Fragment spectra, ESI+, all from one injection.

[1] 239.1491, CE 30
55.9336 5
56.9640 8
57.0691 5 C4H9+
84.9590 29
89.0591 100 C4H9O2+
95.0849 5 C7H11+
102.9697 8
117.9590 4
120.9803 6
131.9738 6
133.0854 11 C6H13O3+
174.9685 13
192.9110 6
192.9792 17
193.0016 9
197.9847 6
210.9214 12
234.9900 5
Annotation: Ion C10H23O6+, likely [M+H]+ of C10H22O6; structure open.
Structure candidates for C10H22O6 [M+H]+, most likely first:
  pentaethylene glycol, OCCOCCOCCOCCOCCO (43%)
  not listed (57%)

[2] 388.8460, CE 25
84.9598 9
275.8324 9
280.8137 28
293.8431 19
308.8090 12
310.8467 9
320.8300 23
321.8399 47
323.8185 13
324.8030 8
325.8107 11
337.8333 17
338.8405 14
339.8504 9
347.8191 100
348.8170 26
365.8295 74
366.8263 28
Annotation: Reads as inorganic or metal-containing ion.

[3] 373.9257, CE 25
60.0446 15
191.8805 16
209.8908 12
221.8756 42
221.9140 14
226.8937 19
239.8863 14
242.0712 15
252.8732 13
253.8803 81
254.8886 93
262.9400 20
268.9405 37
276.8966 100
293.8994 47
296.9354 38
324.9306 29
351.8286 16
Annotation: Reads as inorganic or metal-containing ion.

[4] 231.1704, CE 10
185.0962 7
208.9549 7
214.1439 77 C11H20NO3+ loss of NH3
215.1481 5
231.1704 100 C11H23N2O3+ (precursor)
Annotation: Best ion formula, uncertain: C11H23N2O3+.

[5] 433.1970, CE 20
98.9841 3
161.0183 8
166.0534 3
194.0811 5 C10H12NO3+
226.1073 6 C11H16NO4+
227.0289 3 C8H7N2O6+
240.1017 9 C15H14NO2+
254.1173 5 C16H16NO2+
272.1281 13 C16H18NO3+
276.0755 3
282.1124 32 C17H16NO3+
300.1230 30 C17H18NO4+
301.1261 3
316.1414 4 C17H20N2O4+•
334.8183 3
364.9210 4
371.1966 5 C21H27N2O4+ loss of CH2O3
433.1968 100 C22H29N2O7+ (precursor)
Annotation: Best ion formula, uncertain: C22H29N2O7+.

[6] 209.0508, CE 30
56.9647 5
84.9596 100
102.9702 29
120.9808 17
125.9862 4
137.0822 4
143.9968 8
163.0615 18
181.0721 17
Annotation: Likely calcium adduct ion: CaC9H13O3+.

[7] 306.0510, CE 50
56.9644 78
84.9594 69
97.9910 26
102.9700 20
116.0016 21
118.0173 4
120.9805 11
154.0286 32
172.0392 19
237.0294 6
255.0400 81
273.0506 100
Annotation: Likely calcium adduct ion: CaC12H14N2O5+.

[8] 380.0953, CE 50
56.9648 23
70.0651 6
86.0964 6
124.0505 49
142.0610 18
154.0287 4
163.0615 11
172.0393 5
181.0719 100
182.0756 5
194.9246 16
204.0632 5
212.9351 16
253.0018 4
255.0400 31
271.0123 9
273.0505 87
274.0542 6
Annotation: Ion formula C15H19NNaO9+; adduct and structure open. This scan alone may not settle the call.

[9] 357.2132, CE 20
70.0653 73 C4H8N+
72.0810 12 C4H10N+
86.0966 65 C5H12N+
101.0711 9 C4H9N2O+
115.0868 11 C5H11N2O+
132.1020 22 C6H14NO2+
229.1547 100 C11H21N2O3+
230.1584 10
240.1344 11 C11H18N3O3+
260.1497 16 C12H22NO5+ loss of C4H7N3
325.2051 8
334.9955 12
335.1167 14
339.2025 21 C16H27N4O4+ loss of H2O
348.2079 50
348.7103 15
351.1662 8
353.1272 24
Annotation: Ion C16H29N4O5+, likely [M+H]+ of C16H28N4O5; structure open.
Structure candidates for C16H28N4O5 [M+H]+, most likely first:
  Gln-Pro-Ile, CCC(C)C(NC(=O)C1CCCN1C(=O)C(N)CCC(N)=O)C(=O)O (9%)
  CCC(C)C(NC(=O)C1CCCN1C(=O)CNC(=O)C(C)N)C(=O)O (5%)
  CCC(C)C(NC(=O)C1CCCN1C(=O)C(CCN)NC=O)C(=O)O (in silico) (4%)
  not listed (82%)

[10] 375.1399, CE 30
108.0438 6 C6H6NO+
182.0806 100 C9H12NO3+
183.0841 5
Annotation: [M+NH4]+ of C15H19NO9; a weak lead is COc1cc(NC(C)=O)ccc1OC1OC(C(=O)O)C(O)C(O)C1O or something close to it. Class: Organooxygen compounds.
Structure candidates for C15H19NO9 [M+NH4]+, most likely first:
  COc1cc(NC(C)=O)ccc1OC1OC(C(=O)O)C(O)C(O)C1O (63%)
  COc1ccc(NC(C)=O)cc1OC1OC(C(=O)O)C(O)C(O)C1O (in silico) (5%)
  not listed (32%)

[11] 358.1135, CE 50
56.9642 7
73.0279 5 C3H5O2+
80.0490 4 C5H6N+
84.9592 6
85.0279 6 C4H5O2+
108.0439 100 C6H6NO+
140.0701 12 C7H10NO2+
182.0807 16 C9H12NO3+
192.9103 4
Annotation: Best ion formula, uncertain: C15H20NO9+.

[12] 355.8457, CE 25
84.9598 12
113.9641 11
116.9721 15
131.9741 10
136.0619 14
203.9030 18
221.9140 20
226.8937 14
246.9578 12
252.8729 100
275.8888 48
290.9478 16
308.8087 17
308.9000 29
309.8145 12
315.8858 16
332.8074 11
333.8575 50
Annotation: Reads as inorganic or metal-containing ion.

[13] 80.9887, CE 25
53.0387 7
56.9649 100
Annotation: Reads as inorganic or metal-containing ion.

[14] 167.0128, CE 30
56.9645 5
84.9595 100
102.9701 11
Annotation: Reads as inorganic or metal-containing ion.

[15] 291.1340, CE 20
273.1233 65 C15H17N2O3+ loss of H2O
274.1269 5
291.1338 100 C15H19N2O4+ (precursor)
Annotation: Best ion formula, uncertain: C15H19N2O4+.

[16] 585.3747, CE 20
102.0902 4
184.1685 1
202.1061 1
284.1848 6 C15H26NO4+
385.2690 3 C20H37N2O5+
402.2112 2 C19H32NO8+
467.3470 1 C26H47N2O5+
485.3579 1 C26H49N2O6+
585.3742 100 C30H53N2O9+ (precursor)
Annotation: Best ion formula, uncertain: C30H53N2O9+.

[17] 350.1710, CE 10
70.0646 2 C4H8N+
90.9761 1
217.1331 4 C13H17N2O+
245.1281 30 C14H17N2O2+
246.1314 2
253.1180 3 C12H17N2O4+ loss of C5H7NO
282.9051 1
327.1840 1
332.1601 4 C17H22N3O4+ loss of H2O
350.1705 100 C17H24N3O5+ (precursor)
Annotation: Best ion formula, uncertain: C17H24N3O5+.
Structure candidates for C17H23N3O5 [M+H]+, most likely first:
  Pro-Phe-Ser, O=C(O)C(CO)NC(=O)C(Cc1ccccc1)NC(=O)C1CCCN1 (38%)
  not listed (62%)

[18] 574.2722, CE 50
70.0654 100 C4H8N+
74.0603 11 C3H8NO+
84.0447 6 C4H6NO+
86.0967 14 C5H12N+
101.0712 9 C4H9N2O+
185.0923 7 C8H13N2O3+
187.1442 25 C9H19N2O2+
245.1134 14 C10H17N2O5+
Annotation: Ion formula C24H40N5O11+; adduct and structure open. Class: Polypeptides. This scan alone may not settle the call.

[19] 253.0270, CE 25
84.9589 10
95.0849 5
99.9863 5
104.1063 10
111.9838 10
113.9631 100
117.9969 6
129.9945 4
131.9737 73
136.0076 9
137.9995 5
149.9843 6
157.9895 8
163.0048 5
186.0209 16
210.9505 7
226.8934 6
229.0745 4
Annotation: Reads as metal adduct ion.

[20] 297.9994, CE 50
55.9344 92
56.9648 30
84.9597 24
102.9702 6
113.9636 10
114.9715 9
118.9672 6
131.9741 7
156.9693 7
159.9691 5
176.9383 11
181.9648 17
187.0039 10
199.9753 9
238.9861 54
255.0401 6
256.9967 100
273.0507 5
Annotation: Reads as inorganic or metal-containing ion.

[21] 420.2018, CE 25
201.1274 2 C14H17O+
244.1696 19 C16H22NO+
245.1731 2
420.2016 100 C22H30NO7+ (precursor)
Annotation: [M+H]+ of C22H29NO7; a weak lead is O=C(O)C1OC(Oc2ccc3c(c2)C24CCCCC2C(C3)NCC4)C(O)C(O)C1O or something close to it.
Structure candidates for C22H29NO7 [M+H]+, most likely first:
  O=C(O)C1OC(Oc2ccc3c(c2)C24CCCCC2C(C3)NCC4)C(O)C(O)C1O (51%)
  O=C(O)C1OC(Oc2ccc3c(c2)C24CCNC(CC2)CC4CC3)C(O)C(O)C1O (6%)
  not listed (43%)

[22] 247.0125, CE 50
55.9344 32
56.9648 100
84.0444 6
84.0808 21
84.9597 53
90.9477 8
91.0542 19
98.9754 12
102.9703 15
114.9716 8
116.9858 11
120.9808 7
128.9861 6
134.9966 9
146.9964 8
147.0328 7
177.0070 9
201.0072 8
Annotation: Likely calcium adduct ion: CaC7H11O7+.

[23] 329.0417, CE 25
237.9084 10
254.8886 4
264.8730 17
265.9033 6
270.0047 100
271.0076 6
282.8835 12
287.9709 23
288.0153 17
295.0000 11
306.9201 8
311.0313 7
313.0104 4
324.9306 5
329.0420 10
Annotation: Reads as inorganic or metal-containing ion.

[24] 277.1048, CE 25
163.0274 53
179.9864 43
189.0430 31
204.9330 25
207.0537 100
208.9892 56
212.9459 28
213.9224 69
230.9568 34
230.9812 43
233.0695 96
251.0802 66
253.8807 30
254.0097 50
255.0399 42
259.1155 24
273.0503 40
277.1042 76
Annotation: Best ion formula, uncertain: C10H22KO6+. Another ion of the same compound would help confirm this. Some main peaks are unassigned, so the spectrum may be mixed.

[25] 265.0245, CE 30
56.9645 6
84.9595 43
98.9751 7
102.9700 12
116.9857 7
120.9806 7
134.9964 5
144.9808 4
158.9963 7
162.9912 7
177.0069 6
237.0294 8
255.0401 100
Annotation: Likely calcium adduct ion: CaC8H9N4O4+.

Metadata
Source given for the study: Homo sapiens
Dataset: Recurrent unidentified spectra of human plasma (consensus spectra)
